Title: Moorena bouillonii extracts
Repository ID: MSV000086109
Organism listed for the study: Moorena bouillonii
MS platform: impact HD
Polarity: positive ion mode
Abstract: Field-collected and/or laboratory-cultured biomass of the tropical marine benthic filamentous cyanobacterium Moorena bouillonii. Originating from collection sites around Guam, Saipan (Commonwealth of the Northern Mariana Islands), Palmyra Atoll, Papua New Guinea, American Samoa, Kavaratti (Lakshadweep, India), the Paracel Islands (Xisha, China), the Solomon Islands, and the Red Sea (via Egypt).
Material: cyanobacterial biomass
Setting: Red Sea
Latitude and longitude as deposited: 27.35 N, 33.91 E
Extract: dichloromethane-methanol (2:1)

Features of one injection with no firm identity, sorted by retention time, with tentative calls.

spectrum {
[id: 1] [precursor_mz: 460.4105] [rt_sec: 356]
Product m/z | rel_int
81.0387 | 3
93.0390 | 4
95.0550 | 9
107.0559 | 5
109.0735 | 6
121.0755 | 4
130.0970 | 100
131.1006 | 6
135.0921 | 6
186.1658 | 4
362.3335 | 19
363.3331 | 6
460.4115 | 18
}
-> Low-mass fragments fit 135.0921 C8H11N2+, 130.0970 C5H12N3O+. No confident formula. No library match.

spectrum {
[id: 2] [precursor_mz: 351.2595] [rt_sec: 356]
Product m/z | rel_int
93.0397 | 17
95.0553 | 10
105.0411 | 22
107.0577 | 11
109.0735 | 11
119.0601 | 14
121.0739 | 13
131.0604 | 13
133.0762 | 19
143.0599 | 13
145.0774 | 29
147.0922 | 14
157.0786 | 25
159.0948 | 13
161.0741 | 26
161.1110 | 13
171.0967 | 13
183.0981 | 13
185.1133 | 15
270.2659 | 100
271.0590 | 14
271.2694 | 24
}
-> Low-mass fragments fit 147.0922 C9H11N2+, 143.0599 C9H7N2+, 133.0762 C8H9N2+, 131.0604 C8H7N2+, 119.0601 C7H7N2+. No confident formula. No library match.

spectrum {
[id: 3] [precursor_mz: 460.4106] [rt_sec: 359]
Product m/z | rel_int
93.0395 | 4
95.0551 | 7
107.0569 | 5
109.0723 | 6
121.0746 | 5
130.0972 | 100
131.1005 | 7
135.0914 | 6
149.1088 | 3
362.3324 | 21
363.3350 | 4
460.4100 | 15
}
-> Low-mass fragments fit 135.0914 C8H11N2+, 130.0972 C5H12N3O+. No confident formula. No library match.

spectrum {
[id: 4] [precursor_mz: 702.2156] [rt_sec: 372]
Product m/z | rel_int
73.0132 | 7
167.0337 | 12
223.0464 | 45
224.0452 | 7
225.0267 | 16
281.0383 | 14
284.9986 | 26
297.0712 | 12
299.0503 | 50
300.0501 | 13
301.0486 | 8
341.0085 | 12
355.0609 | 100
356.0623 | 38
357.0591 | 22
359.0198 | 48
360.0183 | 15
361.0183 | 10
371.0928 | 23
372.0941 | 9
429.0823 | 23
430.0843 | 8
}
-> Ranked ion formulas (unconfirmed): C32H36N3O15+ 0.13. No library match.

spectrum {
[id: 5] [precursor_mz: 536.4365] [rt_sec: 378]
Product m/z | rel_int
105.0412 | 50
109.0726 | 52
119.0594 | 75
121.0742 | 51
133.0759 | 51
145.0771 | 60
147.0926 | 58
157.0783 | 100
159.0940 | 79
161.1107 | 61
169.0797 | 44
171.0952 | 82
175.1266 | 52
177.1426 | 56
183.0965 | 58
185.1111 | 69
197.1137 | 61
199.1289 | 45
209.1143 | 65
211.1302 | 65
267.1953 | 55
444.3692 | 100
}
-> Low-mass fragments fit 133.0759 C8H9N2+. No confident formula. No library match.

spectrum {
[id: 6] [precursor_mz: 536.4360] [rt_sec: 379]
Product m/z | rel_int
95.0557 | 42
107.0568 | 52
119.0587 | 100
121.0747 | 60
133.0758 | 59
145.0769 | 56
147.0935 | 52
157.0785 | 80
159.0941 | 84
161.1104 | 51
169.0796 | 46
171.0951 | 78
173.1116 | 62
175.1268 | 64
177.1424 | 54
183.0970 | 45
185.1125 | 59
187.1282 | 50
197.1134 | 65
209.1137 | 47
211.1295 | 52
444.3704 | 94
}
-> Low-mass fragments fit 133.0758 C8H9N2+. No confident formula. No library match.

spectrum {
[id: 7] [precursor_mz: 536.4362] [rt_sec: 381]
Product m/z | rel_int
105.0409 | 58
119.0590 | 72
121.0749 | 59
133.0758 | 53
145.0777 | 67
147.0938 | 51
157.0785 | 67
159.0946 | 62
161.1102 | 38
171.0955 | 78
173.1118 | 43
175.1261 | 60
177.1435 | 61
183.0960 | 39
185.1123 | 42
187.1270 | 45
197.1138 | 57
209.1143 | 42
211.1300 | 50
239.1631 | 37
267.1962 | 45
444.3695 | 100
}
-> Low-mass fragments fit 133.0758 C8H9N2+. No confident formula. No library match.

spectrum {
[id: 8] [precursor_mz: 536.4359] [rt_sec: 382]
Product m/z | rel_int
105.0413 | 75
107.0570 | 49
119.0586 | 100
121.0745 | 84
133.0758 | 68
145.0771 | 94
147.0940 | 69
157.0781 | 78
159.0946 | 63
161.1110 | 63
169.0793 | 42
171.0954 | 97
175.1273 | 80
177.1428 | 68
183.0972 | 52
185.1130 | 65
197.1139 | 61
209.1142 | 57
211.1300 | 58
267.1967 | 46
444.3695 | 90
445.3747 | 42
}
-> Low-mass fragments fit 133.0758 C8H9N2+. No confident formula. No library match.

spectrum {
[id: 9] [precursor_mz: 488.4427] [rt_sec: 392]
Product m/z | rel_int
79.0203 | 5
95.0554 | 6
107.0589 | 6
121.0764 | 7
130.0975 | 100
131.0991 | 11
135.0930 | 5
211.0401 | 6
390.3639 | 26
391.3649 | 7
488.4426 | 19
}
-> Low-mass fragments fit 130.0975 C5H12N3O+, 121.0764 C7H9N2+. No confident formula. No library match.

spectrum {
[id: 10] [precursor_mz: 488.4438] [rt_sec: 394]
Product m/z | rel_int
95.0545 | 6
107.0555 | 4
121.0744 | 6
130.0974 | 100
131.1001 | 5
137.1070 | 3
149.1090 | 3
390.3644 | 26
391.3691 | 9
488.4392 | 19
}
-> Low-mass fragments fit 130.0974 C5H12N3O+. Ranked ion formulas (unconfirmed): C27H58N3O4+ 0.09. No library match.

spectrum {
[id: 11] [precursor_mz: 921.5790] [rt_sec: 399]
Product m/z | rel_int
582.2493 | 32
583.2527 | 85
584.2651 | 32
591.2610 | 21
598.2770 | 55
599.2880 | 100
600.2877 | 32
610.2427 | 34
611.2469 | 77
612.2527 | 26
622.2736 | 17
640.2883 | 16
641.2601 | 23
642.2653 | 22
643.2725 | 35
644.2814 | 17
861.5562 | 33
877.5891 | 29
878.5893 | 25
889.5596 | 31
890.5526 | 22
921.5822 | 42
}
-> Losses from the precursor: CO2 to 877.5891, C2H4O2 to 861.5562. No confident formula. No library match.

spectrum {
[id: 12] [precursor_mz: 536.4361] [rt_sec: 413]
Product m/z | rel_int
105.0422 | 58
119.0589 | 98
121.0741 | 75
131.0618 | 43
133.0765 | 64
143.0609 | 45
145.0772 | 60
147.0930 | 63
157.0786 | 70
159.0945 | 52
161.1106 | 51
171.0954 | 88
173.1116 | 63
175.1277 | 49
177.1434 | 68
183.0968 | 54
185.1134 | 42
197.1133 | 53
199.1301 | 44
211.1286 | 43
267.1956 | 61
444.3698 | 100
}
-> Low-mass fragments fit 143.0609 C9H7N2+, 133.0765 C8H9N2+. No confident formula. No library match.

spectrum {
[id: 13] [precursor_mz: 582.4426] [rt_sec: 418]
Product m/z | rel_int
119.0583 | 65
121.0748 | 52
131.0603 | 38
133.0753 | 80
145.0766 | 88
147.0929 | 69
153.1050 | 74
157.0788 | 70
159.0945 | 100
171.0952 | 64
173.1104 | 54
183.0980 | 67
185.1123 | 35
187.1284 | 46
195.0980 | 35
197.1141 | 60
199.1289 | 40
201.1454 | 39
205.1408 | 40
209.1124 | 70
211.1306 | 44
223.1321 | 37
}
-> Low-mass fragments fit 145.0766 C9H9N2+, 131.0603 C8H7N2+. No confident formula. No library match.

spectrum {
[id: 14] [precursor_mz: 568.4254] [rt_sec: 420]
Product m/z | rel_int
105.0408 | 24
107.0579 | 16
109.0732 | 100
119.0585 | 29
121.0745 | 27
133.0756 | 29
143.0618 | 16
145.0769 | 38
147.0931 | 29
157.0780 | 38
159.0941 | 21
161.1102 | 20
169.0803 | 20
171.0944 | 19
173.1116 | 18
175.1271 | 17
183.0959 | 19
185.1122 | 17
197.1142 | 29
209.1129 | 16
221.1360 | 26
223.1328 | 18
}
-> Low-mass fragments fit 133.0756 C8H9N2+. No confident formula. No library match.

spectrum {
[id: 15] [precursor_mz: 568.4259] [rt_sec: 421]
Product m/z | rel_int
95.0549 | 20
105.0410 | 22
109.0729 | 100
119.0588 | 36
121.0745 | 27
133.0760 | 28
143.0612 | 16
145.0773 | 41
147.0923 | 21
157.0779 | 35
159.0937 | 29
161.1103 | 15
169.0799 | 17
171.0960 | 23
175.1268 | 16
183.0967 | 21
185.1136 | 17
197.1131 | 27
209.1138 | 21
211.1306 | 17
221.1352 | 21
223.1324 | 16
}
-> Low-mass fragments fit 133.0760 C8H9N2+. No confident formula. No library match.

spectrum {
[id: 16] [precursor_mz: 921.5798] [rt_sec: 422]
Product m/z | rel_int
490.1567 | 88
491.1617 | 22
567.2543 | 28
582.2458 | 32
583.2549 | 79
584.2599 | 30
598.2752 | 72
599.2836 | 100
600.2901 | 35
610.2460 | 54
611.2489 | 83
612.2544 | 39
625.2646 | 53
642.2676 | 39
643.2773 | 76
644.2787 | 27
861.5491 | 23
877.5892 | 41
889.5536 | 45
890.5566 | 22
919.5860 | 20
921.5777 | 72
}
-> Losses from the precursor: CH4O to 889.5536, CO2 to 877.5892. No confident formula. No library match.

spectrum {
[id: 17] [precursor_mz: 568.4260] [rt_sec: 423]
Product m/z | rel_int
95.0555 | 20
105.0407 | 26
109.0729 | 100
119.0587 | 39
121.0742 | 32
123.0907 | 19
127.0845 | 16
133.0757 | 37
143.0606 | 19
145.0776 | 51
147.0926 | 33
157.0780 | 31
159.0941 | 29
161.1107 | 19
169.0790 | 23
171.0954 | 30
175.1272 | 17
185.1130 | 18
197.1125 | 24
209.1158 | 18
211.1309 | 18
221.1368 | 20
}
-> Low-mass fragments fit 143.0606 C9H7N2+, 133.0757 C8H9N2+. No confident formula. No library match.

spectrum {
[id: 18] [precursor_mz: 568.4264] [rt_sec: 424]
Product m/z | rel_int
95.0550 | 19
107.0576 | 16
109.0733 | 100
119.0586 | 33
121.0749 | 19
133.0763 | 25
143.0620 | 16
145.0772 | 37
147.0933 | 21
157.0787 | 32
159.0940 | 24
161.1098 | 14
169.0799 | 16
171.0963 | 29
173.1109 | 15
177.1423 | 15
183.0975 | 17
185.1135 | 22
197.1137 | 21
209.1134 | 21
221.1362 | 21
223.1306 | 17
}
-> Low-mass fragments fit 133.0763 C8H9N2+. No confident formula. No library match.

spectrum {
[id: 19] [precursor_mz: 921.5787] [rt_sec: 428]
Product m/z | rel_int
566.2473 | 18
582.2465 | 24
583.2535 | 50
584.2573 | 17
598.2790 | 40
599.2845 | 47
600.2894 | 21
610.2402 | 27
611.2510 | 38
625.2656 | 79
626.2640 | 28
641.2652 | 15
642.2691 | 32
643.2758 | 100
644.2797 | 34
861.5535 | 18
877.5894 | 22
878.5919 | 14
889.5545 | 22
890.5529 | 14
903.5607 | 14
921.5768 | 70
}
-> Losses from the precursor: CO2 to 877.5894, C2H4O2 to 861.5535. No confident formula. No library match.

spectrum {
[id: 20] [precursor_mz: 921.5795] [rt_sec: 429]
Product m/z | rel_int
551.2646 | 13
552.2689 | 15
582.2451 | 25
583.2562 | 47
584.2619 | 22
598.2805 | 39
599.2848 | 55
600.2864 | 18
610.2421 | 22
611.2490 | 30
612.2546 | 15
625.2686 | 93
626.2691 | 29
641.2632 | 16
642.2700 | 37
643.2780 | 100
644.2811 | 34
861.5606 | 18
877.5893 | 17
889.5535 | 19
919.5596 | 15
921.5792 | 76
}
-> Losses from the precursor: CH4O to 889.5535, CO2 to 877.5893. No confident formula. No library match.

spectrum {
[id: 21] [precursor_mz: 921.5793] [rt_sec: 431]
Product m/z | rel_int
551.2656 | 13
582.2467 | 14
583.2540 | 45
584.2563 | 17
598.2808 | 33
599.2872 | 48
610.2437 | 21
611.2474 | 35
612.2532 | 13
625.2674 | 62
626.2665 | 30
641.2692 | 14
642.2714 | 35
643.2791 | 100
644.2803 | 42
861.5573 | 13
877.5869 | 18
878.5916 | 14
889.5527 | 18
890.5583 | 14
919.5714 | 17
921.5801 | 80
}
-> Losses from the precursor: CH4O to 889.5527, CO2 to 877.5869, C2H4O2 to 861.5573. No confident formula. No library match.

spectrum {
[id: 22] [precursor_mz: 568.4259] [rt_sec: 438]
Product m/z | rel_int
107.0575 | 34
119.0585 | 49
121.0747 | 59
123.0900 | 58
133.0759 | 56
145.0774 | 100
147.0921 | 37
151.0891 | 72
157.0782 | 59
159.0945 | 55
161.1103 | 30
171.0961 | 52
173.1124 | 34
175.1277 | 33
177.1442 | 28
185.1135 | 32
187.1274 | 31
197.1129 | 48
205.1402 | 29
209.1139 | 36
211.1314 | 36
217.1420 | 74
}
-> Low-mass fragments fit 147.0921 C9H11N2+, 133.0759 C8H9N2+. No confident formula. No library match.
